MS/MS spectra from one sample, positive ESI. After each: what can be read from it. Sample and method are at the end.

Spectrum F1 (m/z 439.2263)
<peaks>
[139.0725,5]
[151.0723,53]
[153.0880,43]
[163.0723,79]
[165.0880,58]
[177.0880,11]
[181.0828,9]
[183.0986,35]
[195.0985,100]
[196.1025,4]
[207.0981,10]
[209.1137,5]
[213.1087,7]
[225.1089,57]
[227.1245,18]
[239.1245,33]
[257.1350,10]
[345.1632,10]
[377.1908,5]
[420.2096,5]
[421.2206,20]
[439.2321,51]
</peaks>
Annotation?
No confident match or formula. Observed at 3.1 min.

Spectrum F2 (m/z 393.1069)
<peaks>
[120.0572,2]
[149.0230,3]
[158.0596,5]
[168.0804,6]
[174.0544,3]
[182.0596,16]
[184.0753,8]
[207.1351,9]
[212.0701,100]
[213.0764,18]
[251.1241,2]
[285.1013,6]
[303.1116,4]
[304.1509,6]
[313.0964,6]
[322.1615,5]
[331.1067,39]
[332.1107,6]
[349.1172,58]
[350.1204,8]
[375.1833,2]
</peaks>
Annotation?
Neutral losses: CO2 to 349.1172. Fragments: 349.1172 C20H17N2O4+, 331.1067 C20H15N2O3+, 212.0701 C13H10NO2+, 182.0596 C12H8NO+. Tentative composition C21H17N2O6+. (p = 0.59). Observed at 3.1 min.

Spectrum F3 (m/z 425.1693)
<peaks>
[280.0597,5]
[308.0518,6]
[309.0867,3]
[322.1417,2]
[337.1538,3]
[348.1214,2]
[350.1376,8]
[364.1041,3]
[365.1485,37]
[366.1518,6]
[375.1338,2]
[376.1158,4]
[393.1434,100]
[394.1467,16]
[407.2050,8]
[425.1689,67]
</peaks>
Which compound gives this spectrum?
Neutral losses: CH4O to 393.1434, C2H4O2 to 365.1485. Assigned ions: 393.1434 C22H21N2O5+, 365.1485 C21H21N2O4+. Ion C23H25N2O6+, likely [M+H]+ of C23H24N2O6; structure open. (p = 0.86). Observed at 3.1 min.

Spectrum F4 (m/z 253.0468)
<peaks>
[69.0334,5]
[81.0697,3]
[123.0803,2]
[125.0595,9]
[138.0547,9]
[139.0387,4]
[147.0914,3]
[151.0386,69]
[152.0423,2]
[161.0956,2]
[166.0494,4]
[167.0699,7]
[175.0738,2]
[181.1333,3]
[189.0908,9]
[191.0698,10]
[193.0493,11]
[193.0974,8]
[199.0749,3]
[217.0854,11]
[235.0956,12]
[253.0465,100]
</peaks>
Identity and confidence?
Probably not a sample metabolite as such: calcium adduct ion, CaC7H14N2O4Na+. (p = 0.51). Observed at 3.2 min.

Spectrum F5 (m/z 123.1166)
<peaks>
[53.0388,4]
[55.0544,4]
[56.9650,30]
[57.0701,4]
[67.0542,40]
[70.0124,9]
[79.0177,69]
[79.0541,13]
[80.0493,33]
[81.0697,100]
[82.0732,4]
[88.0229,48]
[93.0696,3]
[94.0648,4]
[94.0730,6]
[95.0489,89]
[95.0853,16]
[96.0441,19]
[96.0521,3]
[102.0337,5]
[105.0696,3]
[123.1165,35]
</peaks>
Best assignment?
Neutral losses: C2H4 to 95.0853, C3H6 to 81.0697, C4H8 to 67.0542. Assigned ions: 81.0697 C6H9+, 67.0542 C5H7+. The ion is C9H15+. Observed at 3.2 min.

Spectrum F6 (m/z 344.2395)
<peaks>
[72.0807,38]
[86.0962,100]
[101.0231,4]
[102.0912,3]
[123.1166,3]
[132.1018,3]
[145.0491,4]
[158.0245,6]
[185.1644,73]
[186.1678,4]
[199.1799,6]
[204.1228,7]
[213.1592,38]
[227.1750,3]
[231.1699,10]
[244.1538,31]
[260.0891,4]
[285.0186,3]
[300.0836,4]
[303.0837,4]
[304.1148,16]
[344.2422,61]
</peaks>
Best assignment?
Fragments with one fitting formula: 86.0962 C5H12N+, 72.0807 C4H10N+. Often a marker: 86.0962 (leucine or isoleucine immonium); isomers are possible. Observed at 3.2 min.

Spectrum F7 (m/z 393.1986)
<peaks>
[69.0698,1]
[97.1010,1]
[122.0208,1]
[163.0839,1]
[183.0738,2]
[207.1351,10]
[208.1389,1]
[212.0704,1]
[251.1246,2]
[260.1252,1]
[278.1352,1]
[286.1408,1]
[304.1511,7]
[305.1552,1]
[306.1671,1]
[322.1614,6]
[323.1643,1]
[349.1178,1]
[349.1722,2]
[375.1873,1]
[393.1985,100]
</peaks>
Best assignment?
Neutral losses: H2O to 375.1873. Peaks explained: 304.1511 C15H23NNaO4+, 207.1351 C11H20NaO2+. Tentative composition C18H30N2NaO6+. (p = 0.82). Observed at 3.2 min.

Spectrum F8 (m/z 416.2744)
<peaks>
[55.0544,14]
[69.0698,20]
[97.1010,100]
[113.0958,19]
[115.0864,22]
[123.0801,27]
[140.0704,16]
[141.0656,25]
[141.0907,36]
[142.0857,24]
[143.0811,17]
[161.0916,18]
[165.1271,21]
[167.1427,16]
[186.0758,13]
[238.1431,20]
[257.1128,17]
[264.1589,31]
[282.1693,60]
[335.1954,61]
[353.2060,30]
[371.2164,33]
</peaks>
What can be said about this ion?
Neutral losses: C2H7N to 371.2164. Ranked ion formulas (unconfirmed): C20H38N3O6+ (95% of fragment height). Top candidate: [M+H]+ of C20H37N3O6. If C20H38N3O6+: fragment formulas: 335.1954 C18H27N2O4+, 282.1693 C15H24NO4+, 141.0907 C8H13O2+, 97.1010 C7H13+. Observed at 3.2 min.

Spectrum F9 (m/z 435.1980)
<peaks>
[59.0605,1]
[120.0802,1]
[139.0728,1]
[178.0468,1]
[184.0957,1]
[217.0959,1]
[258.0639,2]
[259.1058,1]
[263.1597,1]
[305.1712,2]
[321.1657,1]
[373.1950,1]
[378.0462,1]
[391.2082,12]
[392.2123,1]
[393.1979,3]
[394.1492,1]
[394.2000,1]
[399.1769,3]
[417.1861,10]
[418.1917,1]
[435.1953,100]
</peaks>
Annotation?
Neutral losses: 2 H2O to 399.1769, CO2 to 391.2082. Fragments with one fitting formula: 59.0605 C2H7N2+. Ranked ion formulas (unconfirmed): C19H27N6O6+ (72% of fragment height). Observed at 3.3 min.

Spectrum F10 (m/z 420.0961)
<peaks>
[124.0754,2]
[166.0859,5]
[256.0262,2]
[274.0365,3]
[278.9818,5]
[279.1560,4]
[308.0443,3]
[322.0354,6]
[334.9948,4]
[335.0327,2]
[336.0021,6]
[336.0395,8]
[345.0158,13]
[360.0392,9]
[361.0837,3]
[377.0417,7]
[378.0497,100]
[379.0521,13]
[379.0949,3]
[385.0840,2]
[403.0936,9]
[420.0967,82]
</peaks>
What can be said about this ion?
Probably not a sample metabolite as such: iron adduct ion, FeC18H24N2O6+. (p = 0.83). Observed at 3.3 min.

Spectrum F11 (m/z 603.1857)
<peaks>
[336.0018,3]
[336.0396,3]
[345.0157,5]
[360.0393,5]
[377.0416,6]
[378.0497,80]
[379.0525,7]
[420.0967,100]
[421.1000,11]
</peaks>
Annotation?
Tentative composition C28H34NaO13+. What was isolated is the M+2 isotope of that ion. (p = 0.55). Observed at 3.3 min.

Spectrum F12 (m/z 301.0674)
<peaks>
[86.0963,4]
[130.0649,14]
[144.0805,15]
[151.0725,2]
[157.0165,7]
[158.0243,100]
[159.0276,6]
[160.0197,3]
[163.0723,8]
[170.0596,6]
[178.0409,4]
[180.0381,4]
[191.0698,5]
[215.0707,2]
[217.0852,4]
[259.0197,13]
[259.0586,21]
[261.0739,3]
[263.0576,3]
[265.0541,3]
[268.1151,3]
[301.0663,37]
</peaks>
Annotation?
Neutral losses: C3H6 to 259.0197. The ion is C14H14NaO6+. Another ion of the same compound would help confirm this. Much of the strong signal is not assigned to this ion. Observed at 3.3 min.

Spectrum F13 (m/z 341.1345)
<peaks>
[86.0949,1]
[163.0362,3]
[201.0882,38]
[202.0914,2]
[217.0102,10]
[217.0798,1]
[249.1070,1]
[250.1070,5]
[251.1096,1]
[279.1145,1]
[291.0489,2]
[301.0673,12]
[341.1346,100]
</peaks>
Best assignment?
Tentative composition C18H22NaO5+. Another ion of the same compound would help confirm this. (p = 0.72). Observed at 3.3 min.

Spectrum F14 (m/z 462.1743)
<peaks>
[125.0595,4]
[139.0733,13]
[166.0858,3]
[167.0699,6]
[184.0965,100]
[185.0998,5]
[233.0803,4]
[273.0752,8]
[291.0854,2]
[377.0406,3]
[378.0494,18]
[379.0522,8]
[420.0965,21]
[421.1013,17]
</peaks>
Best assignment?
Ion C23H28NO9+, likely [M+H]+ of C23H27NO9; structure open. This scan alone may not settle the call. (p = 0.71). Observed at 3.3 min.

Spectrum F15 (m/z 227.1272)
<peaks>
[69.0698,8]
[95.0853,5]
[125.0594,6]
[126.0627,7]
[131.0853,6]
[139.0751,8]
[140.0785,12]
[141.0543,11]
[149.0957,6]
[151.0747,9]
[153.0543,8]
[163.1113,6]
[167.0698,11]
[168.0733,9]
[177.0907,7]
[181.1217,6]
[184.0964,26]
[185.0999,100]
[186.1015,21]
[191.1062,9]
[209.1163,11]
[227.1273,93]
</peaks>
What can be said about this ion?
Neutral losses: H2O to 209.1163. Fragment formulas: 209.1163 C12H17O3+, 167.0698 C9H11O3+, 141.0543 C7H9O3+. Ion C12H19O4+, likely [M+H]+ of C12H18O4; structure open. Much of the strong signal is not assigned to this ion. Observed at 3.3 min.

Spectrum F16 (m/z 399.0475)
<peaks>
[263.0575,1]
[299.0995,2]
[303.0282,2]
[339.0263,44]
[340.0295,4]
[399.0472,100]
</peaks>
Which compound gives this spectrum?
Neutral losses: C2H4O2 to 339.0263. Ion C15H18Cl2N2NaO5+, likely [M+Na]+ of C15H18Cl2N2O5; structure open. Another ion of the same compound would help confirm this. (p = 0.74). Observed at 3.3 min.

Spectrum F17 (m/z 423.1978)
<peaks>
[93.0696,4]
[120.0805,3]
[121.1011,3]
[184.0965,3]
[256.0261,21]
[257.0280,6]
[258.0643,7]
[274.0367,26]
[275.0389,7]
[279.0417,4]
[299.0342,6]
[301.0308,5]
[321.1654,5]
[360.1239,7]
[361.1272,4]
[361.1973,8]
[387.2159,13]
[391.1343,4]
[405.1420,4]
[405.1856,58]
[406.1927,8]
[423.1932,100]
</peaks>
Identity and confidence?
Fragments with one fitting formula: 120.0805 C8H10N+, 93.0696 C7H9+. Observed at 3.3 min.

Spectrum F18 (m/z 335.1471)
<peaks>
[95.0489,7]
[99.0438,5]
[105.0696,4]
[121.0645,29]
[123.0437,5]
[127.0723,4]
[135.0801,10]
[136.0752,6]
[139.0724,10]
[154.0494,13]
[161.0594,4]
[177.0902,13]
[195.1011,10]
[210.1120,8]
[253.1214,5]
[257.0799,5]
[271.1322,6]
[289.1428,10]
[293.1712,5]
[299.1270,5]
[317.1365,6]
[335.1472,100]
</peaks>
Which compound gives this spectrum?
Neutral losses: H2O to 317.1365, 2 H2O to 299.1270, CH2O2 to 289.1428, CH2O2 + H2O to 271.1322. Tentative composition C18H23O6+. This scan alone may not settle the call. (p = 0.72). Observed at 3.3 min.
Ranked candidates for C18H22O6 [M+H]+: COc1cc(C=CCCCCC=CC2OC2CO)oc(=O)c1C=O (in silico): 0.08; Tetrodecamycin, C=C1OC(=O)C2=C1OC1C(O)C3(O)CCCCC3C(C)(C2=O)C1C: 0.05; not listed: 0.87

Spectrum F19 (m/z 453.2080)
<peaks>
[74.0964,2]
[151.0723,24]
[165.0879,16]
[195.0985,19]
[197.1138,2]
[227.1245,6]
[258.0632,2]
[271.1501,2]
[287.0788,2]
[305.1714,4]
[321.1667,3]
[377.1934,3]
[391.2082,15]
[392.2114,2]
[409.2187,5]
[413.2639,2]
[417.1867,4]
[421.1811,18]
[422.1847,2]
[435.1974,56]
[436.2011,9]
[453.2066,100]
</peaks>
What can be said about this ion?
Neutral losses: H2O to 435.1974, CH4O to 421.1811. Tentative composition C21H34NaO9+. Another ion of the same compound would help confirm this. (p = 0.66). Observed at 3.3 min.

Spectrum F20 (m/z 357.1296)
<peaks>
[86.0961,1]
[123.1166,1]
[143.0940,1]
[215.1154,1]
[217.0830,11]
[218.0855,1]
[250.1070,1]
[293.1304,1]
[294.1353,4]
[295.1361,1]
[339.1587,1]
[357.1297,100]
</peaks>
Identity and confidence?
Tentative composition C18H22NaO6+. (p = 0.51). Observed at 3.3 min.
Ranked candidates for C18H22O6 [M+Na]+: COc1ccc(C(O)C(CO)Oc2ccccc2OC)cc1OC: 0.20; not listed: 0.80

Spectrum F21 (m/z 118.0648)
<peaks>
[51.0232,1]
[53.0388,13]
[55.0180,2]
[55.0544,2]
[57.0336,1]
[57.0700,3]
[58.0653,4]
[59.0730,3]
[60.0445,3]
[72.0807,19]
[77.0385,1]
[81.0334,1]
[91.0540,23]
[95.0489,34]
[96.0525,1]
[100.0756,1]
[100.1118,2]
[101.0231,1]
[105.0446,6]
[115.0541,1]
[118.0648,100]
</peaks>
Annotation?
Neutral losses: HCN to 91.0540. Fragment formulas: 91.0540 C7H7+, 53.0388 C4H5+. Tentative composition C8H8N+. Observed at 3.3 min.

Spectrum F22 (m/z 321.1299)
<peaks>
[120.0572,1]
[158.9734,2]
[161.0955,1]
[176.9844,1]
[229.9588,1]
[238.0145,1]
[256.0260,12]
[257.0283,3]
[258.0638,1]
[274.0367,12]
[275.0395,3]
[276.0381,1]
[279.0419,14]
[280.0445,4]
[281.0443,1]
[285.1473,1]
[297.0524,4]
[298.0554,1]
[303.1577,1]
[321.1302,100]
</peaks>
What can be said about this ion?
Tentative composition C15H22NaO6+. Another ion of the same compound would help confirm this. Observed at 3.3 min.

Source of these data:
Source: Alternaria
MS platform: Q Exactive
Preparation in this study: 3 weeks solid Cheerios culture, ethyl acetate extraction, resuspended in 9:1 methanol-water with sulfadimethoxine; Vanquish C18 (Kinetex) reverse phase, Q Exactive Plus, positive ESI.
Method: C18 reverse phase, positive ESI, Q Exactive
Extract: ethyl acetate
Material: fungal culture extract
Time: 3 weeks
Title: Chemical and Genetic Fungal Diversity
